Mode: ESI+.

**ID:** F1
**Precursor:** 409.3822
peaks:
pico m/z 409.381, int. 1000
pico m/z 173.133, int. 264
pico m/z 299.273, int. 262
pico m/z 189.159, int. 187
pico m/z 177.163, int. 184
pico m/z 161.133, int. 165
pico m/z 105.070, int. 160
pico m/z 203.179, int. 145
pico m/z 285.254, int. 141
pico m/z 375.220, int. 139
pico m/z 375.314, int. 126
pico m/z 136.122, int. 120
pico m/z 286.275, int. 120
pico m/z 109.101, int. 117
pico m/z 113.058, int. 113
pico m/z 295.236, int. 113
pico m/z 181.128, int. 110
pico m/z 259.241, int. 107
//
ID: Tentative composition C30H49+. tR 9.2 min.

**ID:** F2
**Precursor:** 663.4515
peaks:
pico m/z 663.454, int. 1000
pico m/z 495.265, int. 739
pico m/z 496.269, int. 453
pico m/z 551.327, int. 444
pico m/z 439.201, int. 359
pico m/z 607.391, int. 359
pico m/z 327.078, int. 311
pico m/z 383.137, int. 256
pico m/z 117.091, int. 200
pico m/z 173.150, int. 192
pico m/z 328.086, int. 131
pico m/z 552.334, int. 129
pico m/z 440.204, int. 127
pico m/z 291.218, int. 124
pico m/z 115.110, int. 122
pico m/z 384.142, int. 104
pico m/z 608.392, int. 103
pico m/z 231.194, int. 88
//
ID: Likely Tris(2,4-di-tert-butylphenyl)phosphate, CC(C)(C)c1ccc(OP(=O)(Oc2ccc(C(C)(C)C)cc2C(C)(C)C)Oc2ccc(C(C)(C)C)cc2C(C)(C)C)c(C(C)(C)C)c1 (C42H63O4P, [M+H]+). tR 9.3 min.

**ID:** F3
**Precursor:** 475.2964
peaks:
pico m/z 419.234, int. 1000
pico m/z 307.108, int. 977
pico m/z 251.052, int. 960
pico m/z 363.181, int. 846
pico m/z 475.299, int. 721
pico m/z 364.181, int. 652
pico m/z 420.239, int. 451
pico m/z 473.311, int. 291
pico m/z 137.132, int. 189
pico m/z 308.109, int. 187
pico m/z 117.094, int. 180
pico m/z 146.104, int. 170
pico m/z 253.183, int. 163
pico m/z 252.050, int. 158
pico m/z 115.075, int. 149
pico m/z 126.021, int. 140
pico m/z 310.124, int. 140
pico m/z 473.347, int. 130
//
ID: Composition C28H44O4P+; not identified further. A better scan would help confirm this. tR 9.1 min.

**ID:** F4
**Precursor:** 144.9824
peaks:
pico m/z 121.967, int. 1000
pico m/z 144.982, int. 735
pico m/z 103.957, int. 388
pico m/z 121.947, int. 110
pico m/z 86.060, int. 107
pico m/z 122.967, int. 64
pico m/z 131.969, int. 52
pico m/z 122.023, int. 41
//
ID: Likely inorganic or metal-containing ion. tR 9.0 min.

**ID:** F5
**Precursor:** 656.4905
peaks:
pico m/z 173.153, int. 1000 <C10H21O2+>
pico m/z 115.112, int. 583 <C7H15O+>
pico m/z 117.091, int. 416 <C6H13O2+>
pico m/z 175.132, int. 360 <C9H19O3+>
pico m/z 233.175, int. 301 <C12H25O4+>
pico m/z 231.195, int. 260 <C13H27O3+>
pico m/z 214.155, int. 120
pico m/z 291.215, int. 115
pico m/z 243.176, int. 102 <C17H23O+>
pico m/z 174.156, int. 96
pico m/z 349.260, int. 84 <C18H37O6+>
pico m/z 115.077, int. 72
pico m/z 272.197, int. 56
pico m/z 101.095, int. 55 <C6H13O+>
pico m/z 289.238, int. 54 <C16H33O4+>
pico m/z 429.284, int. 51
pico m/z 234.178, int. 50
pico m/z 347.277, int. 50 <C26H35+>
//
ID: Ion C33H70NO11+, likely [M+NH4]+ of C33H66O11; structure open. tR 9.3 min.

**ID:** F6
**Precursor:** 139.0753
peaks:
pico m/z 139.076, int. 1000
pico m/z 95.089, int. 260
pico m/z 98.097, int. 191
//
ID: Tentative composition C8H11O2+. A better scan would help confirm this. tR 9.2 min.

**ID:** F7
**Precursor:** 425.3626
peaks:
pico m/z 379.321, int. 1000 <C24H43O3+ loss of C2H6O>
pico m/z 237.222, int. 675 <C16H29O+ loss of C10H20O3>
pico m/z 171.139, int. 579 <C10H19O2+>
pico m/z 425.359, int. 400
pico m/z 380.326, int. 368
pico m/z 219.213, int. 328 <C16H27+>
pico m/z 189.148, int. 297 <C10H21O3+>
pico m/z 143.105, int. 289
pico m/z 255.234, int. 252 <C16H31O2+ loss of C10H18O2>
pico m/z 125.094, int. 232
pico m/z 95.089, int. 214
pico m/z 256.229, int. 214
pico m/z 109.102, int. 177 <C8H13+>
pico m/z 111.044, int. 164 <C6H7O2+>
pico m/z 107.091, int. 161
pico m/z 143.072, int. 154
pico m/z 81.068, int. 143
pico m/z 342.275, int. 139
//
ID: Tentative composition C26H49O4+. Likely class: Fatty Acyls. tR 9.0 min.
Chance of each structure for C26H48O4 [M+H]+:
0.07 7-[(Z)-hexadec-9-enoyl]oxydecanoic acid, CCCCCCC=CCCCCCCCC(=O)OC(CCC)CCCCCC(=O)O
0.06 9-butanoyloxydocos-13-enoic acid, CCCCCCCCC=CCCCC(CCCCCCCC(=O)O)OC(=O)CCC
0.05 CCCCCCCCC=CCCCCCCCC(=O)OCCCCCCCC(=O)O (in silico)
0.04 5-[(Z)-heptadec-9-enoyl]oxynonanoic acid, CCCCCCCC=CCCCCCCCC(=O)OC(CCCC)CCCC(=O)O
0.03 7-[(Z)-pentadec-9-enoyl]oxyundecanoic acid, CCCCCC=CCCCCCCCC(=O)OC(CCCC)CCCCCC(=O)O
0.75 something else

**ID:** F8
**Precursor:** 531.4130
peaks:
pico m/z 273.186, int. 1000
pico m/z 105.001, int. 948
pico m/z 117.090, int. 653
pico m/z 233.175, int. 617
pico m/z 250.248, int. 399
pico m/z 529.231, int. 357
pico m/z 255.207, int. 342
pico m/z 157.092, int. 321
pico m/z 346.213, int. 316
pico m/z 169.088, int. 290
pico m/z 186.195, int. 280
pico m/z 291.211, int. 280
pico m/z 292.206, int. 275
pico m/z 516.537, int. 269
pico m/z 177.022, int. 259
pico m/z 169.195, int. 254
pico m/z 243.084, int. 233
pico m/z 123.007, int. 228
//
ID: Fragments with one fitting formula: 169.195 C12H25+. No confident formula. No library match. tR 9.2 min.

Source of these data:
Sample origin: Homo sapiens
Mass spectrometer: maXis
Preparation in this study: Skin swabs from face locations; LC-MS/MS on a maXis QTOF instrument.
Treatment: Colgate facial cleanser
Material: facial skin swab
Time: day 1, 0 hours after first use
Data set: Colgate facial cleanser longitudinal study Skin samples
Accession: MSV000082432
